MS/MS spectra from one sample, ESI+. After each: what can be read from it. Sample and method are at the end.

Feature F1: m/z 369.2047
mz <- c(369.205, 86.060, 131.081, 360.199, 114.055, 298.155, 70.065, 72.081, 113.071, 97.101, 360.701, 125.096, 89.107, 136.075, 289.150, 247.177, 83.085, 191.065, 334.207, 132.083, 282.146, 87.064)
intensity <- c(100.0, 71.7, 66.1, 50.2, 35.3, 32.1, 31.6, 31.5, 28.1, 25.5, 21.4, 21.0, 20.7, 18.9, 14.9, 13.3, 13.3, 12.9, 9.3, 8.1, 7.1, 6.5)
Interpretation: By mass alone: 131.081 C5H11N2O2+, 114.055 C5H8NO2+, 113.071 C5H9N2O+, 97.101 C7H13+, 89.107 C4H13N2+, 86.060 C4H8NO+, 83.085 C6H11+, 72.081 C4H10N+, 70.065 C4H8N+. Possible markers: 70.065 (proline immonium). It comes off at 244 s.

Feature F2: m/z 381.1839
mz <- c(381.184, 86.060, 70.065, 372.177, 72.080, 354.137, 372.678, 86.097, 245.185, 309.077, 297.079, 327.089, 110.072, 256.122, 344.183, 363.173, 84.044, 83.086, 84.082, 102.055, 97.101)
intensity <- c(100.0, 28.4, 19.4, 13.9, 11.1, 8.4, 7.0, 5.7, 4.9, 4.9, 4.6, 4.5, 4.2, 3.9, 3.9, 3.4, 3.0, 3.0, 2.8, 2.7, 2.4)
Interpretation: Precursor loses H2O to 363.173. By mass alone: 102.055 C4H8NO2+, 97.101 C7H13+, 86.060 C4H8NO+, 83.086 C6H11+, 72.080 C4H10N+, 70.065 C4H8N+. Possible markers: 70.065 (proline immonium). It comes off at 245 s.

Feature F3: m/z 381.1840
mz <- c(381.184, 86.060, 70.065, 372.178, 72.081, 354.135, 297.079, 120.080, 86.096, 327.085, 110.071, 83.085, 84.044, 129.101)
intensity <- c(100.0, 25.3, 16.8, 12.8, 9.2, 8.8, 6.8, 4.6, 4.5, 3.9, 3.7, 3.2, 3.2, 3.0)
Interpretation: By mass alone: 120.080 C8H10N+, 110.071 C5H8N3+, 86.096 C5H12N+, 86.060 C4H8NO+, 84.044 C4H6NO+, 83.085 C6H11+, 72.081 C4H10N+, 70.065 C4H8N+. Possible markers: 120.080 (phenylalanine immonium), 86.096 (leucine or isoleucine immonium), 70.065 (proline immonium). It comes off at 246 s.

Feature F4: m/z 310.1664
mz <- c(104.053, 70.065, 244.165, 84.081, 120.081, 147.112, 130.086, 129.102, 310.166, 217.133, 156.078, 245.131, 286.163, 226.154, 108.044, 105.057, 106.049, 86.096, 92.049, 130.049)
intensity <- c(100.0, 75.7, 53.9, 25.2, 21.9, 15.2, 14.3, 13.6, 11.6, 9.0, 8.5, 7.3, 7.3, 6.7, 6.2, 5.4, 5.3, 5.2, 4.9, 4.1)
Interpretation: By mass alone: 130.086 C6H12NO2+, 129.102 C6H13N2O+, 120.081 C8H10N+, 86.096 C5H12N+, 84.081 C5H10N+, 70.065 C4H8N+. Possible markers: 120.081 (phenylalanine immonium), 84.081 (lysine or pipecolate immonium), 70.065 (proline immonium). It comes off at 248 s.

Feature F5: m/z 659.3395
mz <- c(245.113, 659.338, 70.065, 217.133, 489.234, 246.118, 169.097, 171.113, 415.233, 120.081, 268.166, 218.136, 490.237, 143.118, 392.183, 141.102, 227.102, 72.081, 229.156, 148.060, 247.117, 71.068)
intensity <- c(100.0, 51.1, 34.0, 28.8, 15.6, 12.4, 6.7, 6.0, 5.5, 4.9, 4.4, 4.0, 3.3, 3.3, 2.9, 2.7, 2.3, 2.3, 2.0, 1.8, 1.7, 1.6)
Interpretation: [M+H]+ of C32H46N6O9; probably CC(NC(=O)C(N)C(C)C)C(=O)N1CCCC1C(=O)NC(Cc1ccccc1)C(=O)N1CCCC1C(=O)NC(CCC(=O)O)C(=O)O or a near isomer. Likely class: Carboxylic acids and derivatives. It comes off at 250 s.
Annotated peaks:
- m/z 70.065 C4H8N+
- m/z 120.081 C8H10N+
- m/z 169.097 C8H13N2O2+
- m/z 171.113 C8H15N2O2+
- m/z 217.133 C13H17N2O+
- m/z 268.166 C13H22N3O3+
- m/z 489.234 C24H33N4O7+ (loss of C8H14N2O2)
- m/z 659.338 C32H47N6O9+ precursor
Chance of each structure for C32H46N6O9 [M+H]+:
- 78% CC(NC(=O)C(N)C(C)C)C(=O)N1CCCC1C(=O)NC(Cc1ccccc1)C(=O)N1CCCC1C(=O)NC(CCC(=O)O)C(=O)O
- 22% not listed

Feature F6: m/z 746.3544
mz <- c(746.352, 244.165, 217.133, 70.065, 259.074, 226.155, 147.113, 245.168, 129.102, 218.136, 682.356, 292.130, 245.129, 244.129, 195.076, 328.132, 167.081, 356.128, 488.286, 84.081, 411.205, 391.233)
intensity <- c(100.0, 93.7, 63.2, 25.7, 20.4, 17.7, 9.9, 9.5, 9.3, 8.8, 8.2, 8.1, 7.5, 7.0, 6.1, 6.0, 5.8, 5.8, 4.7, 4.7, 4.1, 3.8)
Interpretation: Likely formula C35H51N7O9S ([M+H]+, ion C35H52N7O9S+). Likely class: Polypeptides. It comes off at 250 s.
Annotated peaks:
- m/z 70.065 C4H8N+
- m/z 84.081 C5H10N+
- m/z 129.102 C6H13N2O+
- m/z 147.113 C6H15N2O2+
- m/z 167.081 C8H11N2O2+
- m/z 217.133 C13H17N2O+
- m/z 226.155 C11H20N3O2+
- m/z 244.165 C11H22N3O3+
- m/z 245.129 C14H17N2O2+
- m/z 746.352 C35H52N7O9S+ precursor
Chance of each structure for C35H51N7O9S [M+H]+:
- 20% CS(=O)CCC(NC(=O)C1CCC(=O)N1)C(=O)N1CCCC1C(=O)NC(Cc1ccccc1)C(=O)N1CCCC1C(=O)NC(CCCCN)C(=O)O (in silico)
- 80% not listed

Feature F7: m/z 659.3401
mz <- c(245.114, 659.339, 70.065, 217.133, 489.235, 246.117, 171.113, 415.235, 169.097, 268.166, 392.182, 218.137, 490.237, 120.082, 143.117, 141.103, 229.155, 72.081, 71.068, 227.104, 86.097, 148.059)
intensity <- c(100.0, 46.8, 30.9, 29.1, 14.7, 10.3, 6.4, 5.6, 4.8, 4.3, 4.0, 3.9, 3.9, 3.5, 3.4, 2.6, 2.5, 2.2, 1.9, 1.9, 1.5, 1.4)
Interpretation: [M+H]+ of C32H46N6O9; probably CC(NC(=O)C(N)C(C)C)C(=O)N1CCCC1C(=O)NC(Cc1ccccc1)C(=O)N1CCCC1C(=O)NC(CCC(=O)O)C(=O)O or a near isomer. Likely class: Carboxylic acids and derivatives. It comes off at 251 s.
Annotated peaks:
- m/z 70.065 C4H8N+
- m/z 169.097 C8H13N2O2+
- m/z 171.113 C8H15N2O2+
- m/z 217.133 C13H17N2O+
- m/z 268.166 C13H22N3O3+
- m/z 392.182 C19H26N3O6+
- m/z 489.235 C24H33N4O7+ (loss of C8H14N2O2)
- m/z 659.339 C32H47N6O9+ precursor
Chance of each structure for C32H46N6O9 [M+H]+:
- 78% CC(NC(=O)C(N)C(C)C)C(=O)N1CCCC1C(=O)NC(Cc1ccccc1)C(=O)N1CCCC1C(=O)NC(CCC(=O)O)C(=O)O
- 22% not listed

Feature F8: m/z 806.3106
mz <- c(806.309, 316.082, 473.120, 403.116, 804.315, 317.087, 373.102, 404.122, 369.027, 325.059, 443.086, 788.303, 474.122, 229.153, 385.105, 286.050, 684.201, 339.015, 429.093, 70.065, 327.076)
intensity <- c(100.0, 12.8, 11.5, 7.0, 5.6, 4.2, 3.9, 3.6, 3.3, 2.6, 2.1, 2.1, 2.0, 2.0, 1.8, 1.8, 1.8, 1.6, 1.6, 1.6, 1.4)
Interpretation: Precursor loses H2O to 788.303. By mass alone: 70.065 C4H8N+. It comes off at 251 s.

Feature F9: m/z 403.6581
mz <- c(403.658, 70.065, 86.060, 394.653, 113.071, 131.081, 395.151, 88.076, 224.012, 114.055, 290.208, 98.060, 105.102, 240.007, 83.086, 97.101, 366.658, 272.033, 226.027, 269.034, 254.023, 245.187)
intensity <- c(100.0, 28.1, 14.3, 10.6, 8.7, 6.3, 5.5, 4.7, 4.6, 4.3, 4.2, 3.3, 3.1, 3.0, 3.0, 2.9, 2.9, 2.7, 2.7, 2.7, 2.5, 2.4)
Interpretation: By mass alone: 131.081 C5H11N2O2+, 114.055 C5H8NO2+, 113.071 C5H9N2O+, 105.102 C4H13N2O+, 98.060 C5H8NO+, 97.101 C7H13+, 88.076 C4H10NO+, 86.060 C4H8NO+, 83.086 C6H11+, 70.065 C4H8N+. Possible markers: 70.065 (proline immonium). It comes off at 252 s.

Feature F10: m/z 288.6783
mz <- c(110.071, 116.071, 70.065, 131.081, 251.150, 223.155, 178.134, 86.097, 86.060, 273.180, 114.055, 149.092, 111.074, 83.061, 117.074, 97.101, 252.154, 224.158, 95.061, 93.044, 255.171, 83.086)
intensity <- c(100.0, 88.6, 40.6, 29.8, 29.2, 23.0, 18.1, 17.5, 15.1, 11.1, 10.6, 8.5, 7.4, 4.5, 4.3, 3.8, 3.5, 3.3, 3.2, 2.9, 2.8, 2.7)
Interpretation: By mass alone: 86.097 C5H12N+, 86.060 C4H8NO+, 70.065 C4H8N+. Possible markers: 86.097 (leucine or isoleucine immonium), 70.065 (proline immonium). It comes off at 252 s.

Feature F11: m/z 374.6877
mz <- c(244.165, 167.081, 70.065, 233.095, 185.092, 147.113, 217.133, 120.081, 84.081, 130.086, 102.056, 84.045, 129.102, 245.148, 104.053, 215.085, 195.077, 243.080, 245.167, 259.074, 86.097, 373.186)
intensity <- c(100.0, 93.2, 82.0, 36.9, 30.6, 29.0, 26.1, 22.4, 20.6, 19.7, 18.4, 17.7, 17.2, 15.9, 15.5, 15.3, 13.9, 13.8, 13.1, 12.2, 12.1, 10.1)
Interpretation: By mass alone: 147.113 C6H15N2O2+, 130.086 C6H12NO2+, 120.081 C8H10N+, 102.056 C4H8NO2+, 86.097 C5H12N+, 84.081 C5H10N+, 84.045 C4H6NO+, 70.065 C4H8N+. Possible markers: 120.081 (phenylalanine immonium), 84.081 (lysine or pipecolate immonium), 84.045 (glutamate or glutamine fragment). It comes off at 252 s.

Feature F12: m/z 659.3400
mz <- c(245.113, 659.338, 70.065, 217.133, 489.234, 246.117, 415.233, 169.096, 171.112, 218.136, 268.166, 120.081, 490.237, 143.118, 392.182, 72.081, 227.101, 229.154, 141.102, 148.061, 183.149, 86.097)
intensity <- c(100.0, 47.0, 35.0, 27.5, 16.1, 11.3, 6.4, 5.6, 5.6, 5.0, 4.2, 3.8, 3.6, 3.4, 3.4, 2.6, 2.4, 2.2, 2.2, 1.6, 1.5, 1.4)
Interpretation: [M+H]+ of C32H46N6O9; probably CC(NC(=O)C(N)C(C)C)C(=O)N1CCCC1C(=O)NC(Cc1ccccc1)C(=O)N1CCCC1C(=O)NC(CCC(=O)O)C(=O)O or a near isomer. Likely class: Carboxylic acids and derivatives. It comes off at 252 s.
Annotated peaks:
- m/z 70.065 C4H8N+
- m/z 169.096 C8H13N2O2+
- m/z 171.112 C8H15N2O2+
- m/z 217.133 C13H17N2O+
- m/z 245.113 C10H17N2O5+
- m/z 268.166 C13H22N3O3+
- m/z 489.234 C24H33N4O7+ (loss of C8H14N2O2)
- m/z 659.338 C32H47N6O9+ precursor
Chance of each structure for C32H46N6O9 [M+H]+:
- 78% CC(NC(=O)C(N)C(C)C)C(=O)N1CCCC1C(=O)NC(Cc1ccccc1)C(=O)N1CCCC1C(=O)NC(CCC(=O)O)C(=O)O
- 22% not listed

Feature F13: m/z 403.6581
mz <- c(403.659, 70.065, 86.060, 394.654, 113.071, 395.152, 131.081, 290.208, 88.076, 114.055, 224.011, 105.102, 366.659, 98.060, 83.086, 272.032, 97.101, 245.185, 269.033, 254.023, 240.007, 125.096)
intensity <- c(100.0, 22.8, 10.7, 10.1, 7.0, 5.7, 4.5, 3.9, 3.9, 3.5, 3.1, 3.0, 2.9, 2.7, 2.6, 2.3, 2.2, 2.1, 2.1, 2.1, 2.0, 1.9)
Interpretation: By mass alone: 131.081 C5H11N2O2+, 125.096 C8H13O+, 114.055 C5H8NO2+, 113.071 C5H9N2O+, 105.102 C4H13N2O+, 98.060 C5H8NO+, 97.101 C7H13+, 88.076 C4H10NO+, 86.060 C4H8NO+, 83.086 C6H11+, 70.065 C4H8N+. Possible markers: 70.065 (proline immonium). It comes off at 253 s.

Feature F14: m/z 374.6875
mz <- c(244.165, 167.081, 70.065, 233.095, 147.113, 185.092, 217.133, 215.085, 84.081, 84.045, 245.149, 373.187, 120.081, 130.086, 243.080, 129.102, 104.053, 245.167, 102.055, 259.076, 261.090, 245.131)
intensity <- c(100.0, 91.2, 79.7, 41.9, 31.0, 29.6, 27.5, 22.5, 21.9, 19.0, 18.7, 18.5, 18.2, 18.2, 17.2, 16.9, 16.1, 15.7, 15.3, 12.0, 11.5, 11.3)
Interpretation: By mass alone: 147.113 C6H15N2O2+, 129.102 C6H13N2O+, 120.081 C8H10N+, 102.055 C4H8NO2+, 84.081 C5H10N+, 84.045 C4H6NO+, 70.065 C4H8N+. Possible markers: 120.081 (phenylalanine immonium), 84.081 (lysine or pipecolate immonium), 84.045 (glutamate or glutamine fragment). It comes off at 253 s.

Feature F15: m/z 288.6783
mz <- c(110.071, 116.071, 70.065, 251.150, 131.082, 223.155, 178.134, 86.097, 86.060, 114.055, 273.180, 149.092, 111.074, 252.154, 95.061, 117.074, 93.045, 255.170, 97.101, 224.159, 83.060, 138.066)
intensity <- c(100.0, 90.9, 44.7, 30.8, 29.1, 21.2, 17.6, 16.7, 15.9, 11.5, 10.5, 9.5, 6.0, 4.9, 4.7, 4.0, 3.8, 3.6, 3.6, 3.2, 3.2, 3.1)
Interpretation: By mass alone: 86.097 C5H12N+, 86.060 C4H8NO+, 70.065 C4H8N+. Possible markers: 86.097 (leucine or isoleucine immonium), 70.065 (proline immonium). It comes off at 255 s.

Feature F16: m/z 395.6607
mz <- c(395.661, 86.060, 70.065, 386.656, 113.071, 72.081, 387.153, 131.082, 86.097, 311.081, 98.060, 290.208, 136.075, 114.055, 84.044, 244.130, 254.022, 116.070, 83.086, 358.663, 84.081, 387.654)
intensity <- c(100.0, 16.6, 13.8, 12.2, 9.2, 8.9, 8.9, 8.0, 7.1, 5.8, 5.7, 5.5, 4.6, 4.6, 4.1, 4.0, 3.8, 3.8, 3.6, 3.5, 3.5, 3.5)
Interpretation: By mass alone: 131.082 C5H11N2O2+, 116.070 C5H10NO2+, 114.055 C5H8NO2+, 113.071 C5H9N2O+, 86.097 C5H12N+, 86.060 C4H8NO+, 84.081 C5H10N+, 84.044 C4H6NO+, 83.086 C6H11+, 72.081 C4H10N+, 70.065 C4H8N+. Possible markers: 86.097 (leucine or isoleucine immonium), 84.081 (lysine or pipecolate immonium), 84.044 (glutamate or glutamine fragment). It comes off at 255 s.

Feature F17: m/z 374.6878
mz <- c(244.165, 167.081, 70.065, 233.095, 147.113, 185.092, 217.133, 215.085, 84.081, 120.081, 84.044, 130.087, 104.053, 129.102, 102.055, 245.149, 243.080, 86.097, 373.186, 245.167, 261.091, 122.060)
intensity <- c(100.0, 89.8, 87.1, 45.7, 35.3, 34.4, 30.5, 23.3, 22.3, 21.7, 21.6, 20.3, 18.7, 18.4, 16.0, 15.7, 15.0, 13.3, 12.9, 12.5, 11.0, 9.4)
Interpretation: By mass alone: 147.113 C6H15N2O2+, 130.087 C6H12NO2+, 129.102 C6H13N2O+, 120.081 C8H10N+, 102.055 C4H8NO2+, 86.097 C5H12N+, 84.081 C5H10N+, 84.044 C4H6NO+, 70.065 C4H8N+. Possible markers: 120.081 (phenylalanine immonium), 84.081 (lysine or pipecolate immonium), 84.044 (glutamate or glutamine fragment). It comes off at 255 s.

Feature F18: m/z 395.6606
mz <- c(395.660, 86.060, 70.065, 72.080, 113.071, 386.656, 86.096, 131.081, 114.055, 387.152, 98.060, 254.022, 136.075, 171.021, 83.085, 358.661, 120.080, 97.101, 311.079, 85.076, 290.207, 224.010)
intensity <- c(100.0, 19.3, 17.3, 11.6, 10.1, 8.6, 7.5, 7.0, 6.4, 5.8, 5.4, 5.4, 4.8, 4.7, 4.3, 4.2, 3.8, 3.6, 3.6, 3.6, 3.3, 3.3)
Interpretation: By mass alone: 131.081 C5H11N2O2+, 114.055 C5H8NO2+, 113.071 C5H9N2O+, 97.101 C7H13+, 86.096 C5H12N+, 86.060 C4H8NO+, 85.076 C4H9N2+, 83.085 C6H11+, 72.080 C4H10N+, 70.065 C4H8N+. Possible markers: 86.096 (leucine or isoleucine immonium), 70.065 (proline immonium). It comes off at 256 s.

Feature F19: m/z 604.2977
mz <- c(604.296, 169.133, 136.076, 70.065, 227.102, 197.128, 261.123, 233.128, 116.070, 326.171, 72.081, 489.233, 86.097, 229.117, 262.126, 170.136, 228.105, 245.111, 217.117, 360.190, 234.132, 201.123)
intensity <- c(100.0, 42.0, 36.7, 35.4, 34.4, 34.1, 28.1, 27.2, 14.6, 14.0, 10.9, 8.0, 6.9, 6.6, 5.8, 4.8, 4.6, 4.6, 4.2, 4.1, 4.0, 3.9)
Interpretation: [M+H]+ of C29H41N5O9; probably beta-casochemotide-1, CC(C)C(NC(=O)C1CCCN1C(=O)C(N)Cc1ccc(O)cc1)C(=O)NC(CCC(=O)O)C(=O)N1CCCC1C(=O)O or a near isomer. Likely class: Polypeptides. It comes off at 256 s.
Annotated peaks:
- m/z 70.065 C4H8N+
- m/z 72.081 C4H10N+
- m/z 86.097 C5H12N+
- m/z 116.070 C5H10NO2+
- m/z 136.076 C8H10NO+
- m/z 169.133 C9H17N2O+
- m/z 197.128 C10H17N2O2+
- m/z 201.123 C9H17N2O3+
- m/z 227.102 C10H15N2O4+
- m/z 229.117 C10H17N2O4+
- m/z 233.128 C13H17N2O2+
- m/z 245.111 C8H15N5O4+•
- m/z 261.123 C14H17N2O3+
- m/z 326.171 C15H24N3O5+
- m/z 360.190 C19H26N3O4+
- m/z 489.233 C24H33N4O7+ (loss of C5H9NO2)
- m/z 604.296 C29H42N5O9+ precursor
Chance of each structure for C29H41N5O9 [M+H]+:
- 75% beta-casochemotide-1, CC(C)C(NC(=O)C1CCCN1C(=O)C(N)Cc1ccc(O)cc1)C(=O)NC(CCC(=O)O)C(=O)N1CCCC1C(=O)O
- 25% not listed

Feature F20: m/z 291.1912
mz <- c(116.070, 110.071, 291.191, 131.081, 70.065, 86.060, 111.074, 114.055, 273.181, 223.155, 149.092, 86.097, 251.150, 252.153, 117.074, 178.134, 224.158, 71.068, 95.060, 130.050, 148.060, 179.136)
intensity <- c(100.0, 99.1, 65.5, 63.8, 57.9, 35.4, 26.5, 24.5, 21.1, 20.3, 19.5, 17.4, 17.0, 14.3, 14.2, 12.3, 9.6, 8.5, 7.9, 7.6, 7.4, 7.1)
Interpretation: Best ion formula, uncertain: C13H27N2O5+. It comes off at 263 s.
Annotated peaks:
- m/z 70.065 C4H8N+
- m/z 86.060 C4H8NO+
- m/z 86.097 C5H12N+
- m/z 95.060 C5H7N2+ (loss of C8H20O5)
- m/z 114.055 C5H8NO2+ (loss of C8H19NO3)
- m/z 116.070 C5H10NO2+ (loss of C8H17NO3)
- m/z 130.050 C5H8NO3+ (loss of C8H19NO2)
- m/z 131.081 C5H11N2O2+ (loss of C8H16O3)
- m/z 148.060 C5H10NO4+ (loss of C8H17NO)
- m/z 149.092 C5H13N2O3+ (loss of C8H14O2)
- m/z 273.181 C13H25N2O4+ (loss of H2O)
- m/z 291.191 C13H27N2O5+ precursor
Chance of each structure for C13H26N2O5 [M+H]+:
- 15% CCCCCC(O)CC(=O)N(O)CCCC(N)C(=O)O (in silico)
- 85% not listed

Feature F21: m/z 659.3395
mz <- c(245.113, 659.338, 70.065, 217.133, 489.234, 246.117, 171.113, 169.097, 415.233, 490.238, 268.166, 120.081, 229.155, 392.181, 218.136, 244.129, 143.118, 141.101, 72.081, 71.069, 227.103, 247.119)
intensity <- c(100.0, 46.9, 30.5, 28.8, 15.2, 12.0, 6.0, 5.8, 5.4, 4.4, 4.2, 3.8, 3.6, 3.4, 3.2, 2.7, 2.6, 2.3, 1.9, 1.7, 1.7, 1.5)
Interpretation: [M+H]+ of C32H46N6O9; probably CC(NC(=O)C(N)C(C)C)C(=O)N1CCCC1C(=O)NC(Cc1ccccc1)C(=O)N1CCCC1C(=O)NC(CCC(=O)O)C(=O)O or a near isomer. Likely class: Carboxylic acids and derivatives. It comes off at 265 s.
Annotated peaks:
- m/z 70.065 C4H8N+
- m/z 169.097 C8H13N2O2+
- m/z 171.113 C8H15N2O2+
- m/z 217.133 C13H17N2O+
- m/z 245.113 C10H17N2O5+
- m/z 268.166 C13H22N3O3+
- m/z 489.234 C24H33N4O7+ (loss of C8H14N2O2)
- m/z 659.338 C32H47N6O9+ precursor
Chance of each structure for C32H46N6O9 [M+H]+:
- 78% CC(NC(=O)C(N)C(C)C)C(=O)N1CCCC1C(=O)NC(Cc1ccccc1)C(=O)N1CCCC1C(=O)NC(CCC(=O)O)C(=O)O
- 22% not listed

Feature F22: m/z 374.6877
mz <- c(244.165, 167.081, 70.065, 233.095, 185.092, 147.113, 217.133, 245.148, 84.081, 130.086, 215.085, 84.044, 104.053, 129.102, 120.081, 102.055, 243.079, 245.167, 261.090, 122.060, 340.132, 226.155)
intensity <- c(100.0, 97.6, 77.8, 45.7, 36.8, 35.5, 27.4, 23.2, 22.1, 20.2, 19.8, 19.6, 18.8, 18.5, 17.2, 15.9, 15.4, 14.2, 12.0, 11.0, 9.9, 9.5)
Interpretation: By mass alone: 147.113 C6H15N2O2+, 130.086 C6H12NO2+, 129.102 C6H13N2O+, 120.081 C8H10N+, 102.055 C4H8NO2+, 84.081 C5H10N+, 84.044 C4H6NO+, 70.065 C4H8N+. Possible markers: 120.081 (phenylalanine immonium), 84.081 (lysine or pipecolate immonium), 84.044 (glutamate or glutamine fragment). It comes off at 265 s.

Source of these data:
Organism or sample type: Burkholderia cenocepacia
Instrument: impact II
This injection: medium: M9 minimal medium; method: positive mode, impact II; extract: C18 SPE; genotype: wild type; strain: J2315
Project: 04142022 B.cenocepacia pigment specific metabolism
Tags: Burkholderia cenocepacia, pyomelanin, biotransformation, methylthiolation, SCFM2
